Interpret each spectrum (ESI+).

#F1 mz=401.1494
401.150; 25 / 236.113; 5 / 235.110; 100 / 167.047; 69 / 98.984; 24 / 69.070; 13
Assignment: [M+H]+ of C15H30O8P2; a weak lead is CC1(C)COP(=O)(OCC(C)(C)COP2(=O)OCC(C)(C)CO2)OC1 or something close to it. Estimated probability 0.51. tR 3.0 min.
Peaks: 69.070 C5H9+; 98.984 H4O4P+; 167.047 C5H12O4P+; 235.110 C10H20O4P+; 401.150 C15H31O8P2+ precursor
Ranked candidates for C15H30O8P2 [M+H]+: CC1(C)COP(=O)(OCC(C)(C)COP2(=O)OCC(C)(C)CO2)OC1, p=37%; CC1(C)COP(=O)(OCCCCCOP2(=O)OCC(C)(C)CO2)OC1 (in silico), p=5%; other, p=58%

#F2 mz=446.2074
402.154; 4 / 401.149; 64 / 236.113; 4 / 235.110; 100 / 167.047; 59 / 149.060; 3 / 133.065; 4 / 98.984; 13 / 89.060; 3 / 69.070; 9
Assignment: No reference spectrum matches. Formula: undetermined. Mass differences fit C2H7N to 401.149. By mass alone: 69.070 C5H9+. tR 3.0 min.

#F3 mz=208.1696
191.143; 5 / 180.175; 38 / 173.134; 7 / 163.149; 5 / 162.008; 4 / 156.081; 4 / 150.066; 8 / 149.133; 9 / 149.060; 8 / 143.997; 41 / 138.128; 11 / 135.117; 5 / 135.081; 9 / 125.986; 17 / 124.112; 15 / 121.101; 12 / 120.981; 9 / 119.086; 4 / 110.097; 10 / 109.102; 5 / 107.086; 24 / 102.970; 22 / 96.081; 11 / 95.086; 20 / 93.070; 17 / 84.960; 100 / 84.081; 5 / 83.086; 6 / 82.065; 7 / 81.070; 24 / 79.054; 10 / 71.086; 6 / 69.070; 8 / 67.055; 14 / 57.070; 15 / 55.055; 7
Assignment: Tentative composition C13H22NO+. Estimated probability 0.58. tR 3.0 min.
Peaks: 55.055 C4H7+; 57.070 C4H9+; 67.055 C5H7+; 69.070 C5H9+; 71.086 C5H11+; 79.054 C6H7+; 81.070 C6H9+; 82.065 C5H8N+; 83.086 C6H11+; 84.081 C5H10N+; 93.070 C7H9+; 95.086 C7H11+; 96.081 C6H10N+; 107.086 C8H11+; 109.102 C8H13+ (C5H9NO lost); 110.097 C7H12N+ (C6H10O lost); 119.086 C9H11+ (C4H11NO lost); 121.101 C9H13+ (C4H9NO lost); 124.112 C8H14N+ (C5H8O lost); 135.081 C9H11O+ (C4H11N lost); 135.117 C10H15+ (C3H7NO lost); 138.128 C9H16N+ (C4H6O lost); 149.133 C11H17+ (C2H5NO lost); 163.149 C12H19+ (CH3NO lost); 173.134 C13H17+ (H2O + NH3 lost); 180.175 C12H22N+ (CO lost); 191.143 C13H19O+ (NH3 lost)
Ranked candidates for C13H23NO2 [M+H-H2O]+: 12-cyanododecanoic acid, N#CCCCCCCCCCCCC(=O)O, p=12%; other, p=88%

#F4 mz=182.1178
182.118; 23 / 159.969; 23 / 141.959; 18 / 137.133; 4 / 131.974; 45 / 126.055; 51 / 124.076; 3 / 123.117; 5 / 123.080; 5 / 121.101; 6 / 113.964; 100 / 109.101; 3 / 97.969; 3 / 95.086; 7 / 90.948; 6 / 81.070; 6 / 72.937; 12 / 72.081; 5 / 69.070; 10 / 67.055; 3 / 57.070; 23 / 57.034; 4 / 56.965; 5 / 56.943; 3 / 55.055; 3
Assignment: Likely formula C10H15NO2 ([M+H]+, ion C10H16NO2+). Much of the strong signal is not assigned to this ion. tR 3.0 min.

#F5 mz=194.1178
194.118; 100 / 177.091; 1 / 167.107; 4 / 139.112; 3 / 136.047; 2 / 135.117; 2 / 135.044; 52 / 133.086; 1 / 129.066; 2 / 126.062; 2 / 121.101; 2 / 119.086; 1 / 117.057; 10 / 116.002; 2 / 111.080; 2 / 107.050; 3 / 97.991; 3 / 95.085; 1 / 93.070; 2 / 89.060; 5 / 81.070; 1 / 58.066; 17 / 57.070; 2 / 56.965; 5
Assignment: Likely formula C11H16NO2 ([M]+, ion C11H16NO2+). Estimated probability 0.81. tR 3.0 min.
Peaks: 58.066 C3H8N+; 107.050 C7H7O+ (C4H9NO lost); 117.057 C8H7N+•; 121.101 C9H13+ (C2H3NO2 lost); 135.044 C8H7O2+ (C3H9N lost); 135.117 C10H15+ (CHNO2 lost); 139.112 C9H15O+ (C2HNO lost); 167.107 C10H15O2+ (HCN lost); 194.118 C11H16NO2+ precursor
Ranked candidates for C11H16NO2 [M]+: (4-carboxyphenyl)methyl-trimethylazanium, C[N+](C)(C)Cc1ccc(C(=O)O)cc1, p=55%; (3-carboxyphenyl)methyl-trimethylazanium, C[N+](C)(C)Cc1cccc(C(=O)O)c1, p=6%; other, p=39%

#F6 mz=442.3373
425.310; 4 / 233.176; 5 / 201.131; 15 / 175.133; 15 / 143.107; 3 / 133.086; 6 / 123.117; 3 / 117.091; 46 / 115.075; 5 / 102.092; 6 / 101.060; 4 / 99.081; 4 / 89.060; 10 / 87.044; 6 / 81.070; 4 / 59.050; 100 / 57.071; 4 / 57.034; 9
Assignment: [M+NH4]+ of C21H44O8, probably PPG (7), CC(O)COC(C)COC(C)COC(C)COC(C)COC(C)COC(C)CO. Likely class: Organooxygen compounds. Estimated probability 0.83. tR 3.0 min.
Peaks: 57.034 C3H5O+; 59.050 C3H7O+; 87.044 C4H7O2+; 89.060 C4H9O2+; 115.075 C6H11O2+; 117.091 C6H13O2+; 133.086 C6H13O3+; 175.133 C9H19O3+; 233.176 C12H25O4+
Ranked candidates for C21H44O8 [M+NH4]+: PPG (7), CC(O)COC(C)COC(C)COC(C)COC(C)COC(C)COC(C)CO, p=83%; CC(O)COCC(C)OCC(C)OCC(C)OCC(C)OCC(C)OCC(C)O, p=3%; other, p=14%

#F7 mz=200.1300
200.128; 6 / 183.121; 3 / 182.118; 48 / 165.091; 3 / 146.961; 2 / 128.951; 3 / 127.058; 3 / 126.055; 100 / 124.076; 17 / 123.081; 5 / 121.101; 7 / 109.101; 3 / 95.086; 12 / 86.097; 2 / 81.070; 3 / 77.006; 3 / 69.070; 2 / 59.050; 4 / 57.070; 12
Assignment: Likely formula C10H17NO3 ([M+H]+, ion C10H18NO3+). Estimated probability 0.78. tR 3.0 min.
Peaks: 57.070 C4H9+; 59.050 C3H7O+; 95.086 C7H11+; 121.101 C9H13+ (CH5NO3 lost); 123.081 C8H11O+ (C2H7NO2 lost); 124.076 C7H10NO+ (C3H8O2 lost); 126.055 C6H8NO2+ (C4H10O lost); 182.118 C10H16NO2+ (H2O lost); 200.128 C10H18NO3+ precursor

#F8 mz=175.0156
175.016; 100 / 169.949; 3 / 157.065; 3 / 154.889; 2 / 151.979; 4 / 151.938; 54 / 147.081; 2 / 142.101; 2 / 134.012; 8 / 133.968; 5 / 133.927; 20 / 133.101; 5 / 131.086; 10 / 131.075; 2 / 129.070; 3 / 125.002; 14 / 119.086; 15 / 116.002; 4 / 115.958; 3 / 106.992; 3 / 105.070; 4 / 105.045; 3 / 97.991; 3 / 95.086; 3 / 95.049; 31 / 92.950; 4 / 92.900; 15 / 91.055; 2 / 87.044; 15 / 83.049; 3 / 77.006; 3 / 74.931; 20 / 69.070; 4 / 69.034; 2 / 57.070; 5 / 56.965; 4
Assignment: Tentative composition C6H8O4P+. This spectrum alone may not be enough to confirm it. tR 3.1 min.

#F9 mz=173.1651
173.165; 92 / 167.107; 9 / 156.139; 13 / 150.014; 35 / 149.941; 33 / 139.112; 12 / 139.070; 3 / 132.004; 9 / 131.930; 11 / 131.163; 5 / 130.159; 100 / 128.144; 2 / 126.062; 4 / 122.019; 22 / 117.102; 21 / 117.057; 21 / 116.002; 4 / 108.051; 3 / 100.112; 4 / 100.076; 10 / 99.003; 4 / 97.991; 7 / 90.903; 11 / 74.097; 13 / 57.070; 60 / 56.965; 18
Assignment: [M+H]+ of C9H20N2O; a weak lead is 1,1-dibutylurea, CCCCN(CCCC)C(N)=O or something close to it. Likely class: Organic carbonic acids and derivatives. Estimated probability 0.51. tR 3.0 min.
Peaks: 57.070 C4H9+; 74.097 C4H12N+ (C5H9NO lost); 100.076 C5H10NO+ (C4H11N lost); 100.112 C6H14N+ (C3H7NO lost); 117.102 C5H13N2O+ (C4H8 lost); 130.159 C8H20N+ (HNCO lost); 156.139 C9H18NO+ (NH3 lost); 173.165 C9H21N2O+ precursor
Ranked candidates for C9H20N2O [M+H]+: 1,1-dibutylurea, CCCCN(CCCC)C(N)=O, p=23%; other, p=77%

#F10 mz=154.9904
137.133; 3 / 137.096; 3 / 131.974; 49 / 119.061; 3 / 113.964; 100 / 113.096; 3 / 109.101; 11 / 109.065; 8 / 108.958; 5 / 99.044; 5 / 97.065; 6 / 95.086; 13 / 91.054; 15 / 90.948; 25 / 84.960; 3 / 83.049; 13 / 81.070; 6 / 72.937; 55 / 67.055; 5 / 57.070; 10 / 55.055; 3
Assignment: Reads as inorganic or metal-containing ion. Estimated probability 0.80. tR 2.9 min.

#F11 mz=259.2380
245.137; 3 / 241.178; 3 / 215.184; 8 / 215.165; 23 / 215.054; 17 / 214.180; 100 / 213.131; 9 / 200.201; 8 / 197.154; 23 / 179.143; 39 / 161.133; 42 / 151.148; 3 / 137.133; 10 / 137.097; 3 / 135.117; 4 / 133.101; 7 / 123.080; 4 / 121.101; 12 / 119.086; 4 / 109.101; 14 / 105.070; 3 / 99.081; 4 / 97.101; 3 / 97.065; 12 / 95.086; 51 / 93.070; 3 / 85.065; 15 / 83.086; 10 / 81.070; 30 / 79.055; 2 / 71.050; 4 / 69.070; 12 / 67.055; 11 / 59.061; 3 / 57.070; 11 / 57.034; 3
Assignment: Likely formula C14H30N2O2 ([M+H]+, ion C14H31N2O2+). A better scan would help confirm this. Estimated probability 0.75. tR 3.0 min.
Peaks: 57.070 C4H9+; 67.055 C5H7+; 69.070 C5H9+; 81.070 C6H9+; 83.086 C6H11+; 85.065 C5H9O+; 95.086 C7H11+; 97.065 C6H9O+; 109.101 C8H13+; 121.101 C9H13+; 133.101 C10H13+; 137.133 C10H17+; 200.201 C12H26NO+ (C2H5NO lost); 214.180 C12H24NO2+ (C2H7N lost)

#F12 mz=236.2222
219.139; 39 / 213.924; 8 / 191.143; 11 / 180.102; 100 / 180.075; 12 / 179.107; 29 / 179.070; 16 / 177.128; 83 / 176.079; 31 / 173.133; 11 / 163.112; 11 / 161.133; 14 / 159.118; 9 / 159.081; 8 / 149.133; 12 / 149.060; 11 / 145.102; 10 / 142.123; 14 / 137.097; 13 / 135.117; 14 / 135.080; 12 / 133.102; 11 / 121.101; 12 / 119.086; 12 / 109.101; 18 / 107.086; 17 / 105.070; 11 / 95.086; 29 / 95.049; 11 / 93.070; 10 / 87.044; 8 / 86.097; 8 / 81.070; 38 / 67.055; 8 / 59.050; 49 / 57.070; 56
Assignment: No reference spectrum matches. Formula: undetermined. tR 2.9 min.

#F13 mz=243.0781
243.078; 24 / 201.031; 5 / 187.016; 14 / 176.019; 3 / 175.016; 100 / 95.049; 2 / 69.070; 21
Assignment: Likely formula C11H15O4P ([M+H]+, ion C11H16O4P+). Likely class: Organic phosphoric acids and derivatives. Estimated probability 0.78. tR 3.1 min.
Peaks: 69.070 C5H9+; 175.016 C6H8O4P+ (C5H8 lost); 187.016 C7H8O4P+ (C4H8 lost); 201.031 C8H10O4P+ (C3H6 lost); 243.078 C11H16O4P+ precursor
Ranked candidates for C11H15O4P [M+H]+: CC1(C)COP(=O)(Oc2ccccc2)OC1, p=49%; CC1(C)CCOP(=O)(Oc2ccccc2)O1, p=8%; CC1CC(C)OP(=O)(Oc2ccccc2)O1, p=3%; other, p=40%

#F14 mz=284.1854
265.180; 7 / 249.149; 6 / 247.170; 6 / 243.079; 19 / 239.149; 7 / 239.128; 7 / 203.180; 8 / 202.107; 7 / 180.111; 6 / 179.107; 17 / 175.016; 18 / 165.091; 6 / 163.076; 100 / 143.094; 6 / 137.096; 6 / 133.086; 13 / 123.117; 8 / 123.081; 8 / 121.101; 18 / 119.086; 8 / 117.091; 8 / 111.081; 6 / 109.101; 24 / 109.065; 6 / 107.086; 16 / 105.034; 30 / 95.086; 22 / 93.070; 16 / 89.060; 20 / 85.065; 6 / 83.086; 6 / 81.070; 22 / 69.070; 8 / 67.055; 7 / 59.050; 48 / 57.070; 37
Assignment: Likely formula C15H22O4 ([M+NH4]+, ion C15H26NO4+). Estimated probability 0.94. tR 3.1 min.
Peaks: 57.070 C4H9+; 59.050 C3H7O+; 67.055 C5H7+; 69.070 C5H9+; 81.070 C6H9+; 83.086 C6H11+; 85.065 C5H9O+; 93.070 C7H9+; 95.086 C7H11+; 105.034 C7H5O+; 107.086 C8H11+; 109.065 C7H9O+; 109.101 C8H13+; 111.081 C7H11O+; 117.091 C6H13O2+; 119.086 C9H11+; 121.101 C9H13+; 123.081 C8H11O+; 123.117 C9H15+; 137.096 C9H13O+; 165.091 C10H13O2+; 179.107 C11H15O2+; 202.107 C9H16NO4+ (C6H10 lost); 239.128 C13H19O4+ (C2H7N lost); 249.149 C15H21O3+ (H2O + NH3 lost)

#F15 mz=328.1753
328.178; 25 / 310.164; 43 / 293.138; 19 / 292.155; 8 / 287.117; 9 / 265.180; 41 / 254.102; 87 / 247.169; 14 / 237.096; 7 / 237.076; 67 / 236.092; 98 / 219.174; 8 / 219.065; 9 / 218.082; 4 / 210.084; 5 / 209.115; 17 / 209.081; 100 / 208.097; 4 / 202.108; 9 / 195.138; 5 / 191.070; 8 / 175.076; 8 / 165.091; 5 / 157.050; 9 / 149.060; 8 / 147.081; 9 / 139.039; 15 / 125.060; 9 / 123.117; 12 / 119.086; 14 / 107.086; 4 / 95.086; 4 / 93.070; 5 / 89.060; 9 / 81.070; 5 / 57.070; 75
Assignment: Tentative composition C16H26NO6+. Estimated probability 0.73. tR 3.1 min.
Peaks: 57.070 C4H9+; 81.070 C6H9+; 89.060 C4H9O2+; 93.070 C7H9+; 95.086 C7H11+; 107.086 C8H11+; 119.086 C9H11+; 123.117 C9H15+; 125.060 C7H9O2+; 139.039 C7H7O3+; 147.081 C10H11O+; 149.060 C9H9O2+; 157.050 C7H9O4+; 165.091 C10H13O2+; 175.076 C11H11O2+; 195.138 C12H19O2+; 202.108 C9H16NO4+; 209.081 C11H13O4+; 219.174 C15H23O+; 254.102 C12H16NO5+ (C4H10O lost); 292.155 C16H22NO4+ (2 H2O lost); 293.138 C16H21O5+ (H2O + NH3 lost); 310.164 C16H24NO5+ (H2O lost); 328.178 C16H26NO6+ precursor

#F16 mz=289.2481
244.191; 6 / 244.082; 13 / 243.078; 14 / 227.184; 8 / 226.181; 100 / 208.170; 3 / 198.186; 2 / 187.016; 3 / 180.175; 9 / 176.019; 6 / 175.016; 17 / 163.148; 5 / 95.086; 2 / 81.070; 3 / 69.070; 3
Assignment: Tentative composition C15H33N2O3+. Estimated probability 0.50. tR 3.0 min.
Peaks: 163.148 C12H19+; 180.175 C12H22N+; 226.181 C13H24NO2+ (C2H9NO lost); 244.191 C13H26NO3+ (C2H7N lost)

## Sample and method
Source given for the study: environmental samples
Acquired on: Q Exactive
Preparation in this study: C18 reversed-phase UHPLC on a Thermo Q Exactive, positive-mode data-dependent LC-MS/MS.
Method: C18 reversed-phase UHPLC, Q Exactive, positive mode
Study: EMP 500 Metabolomics
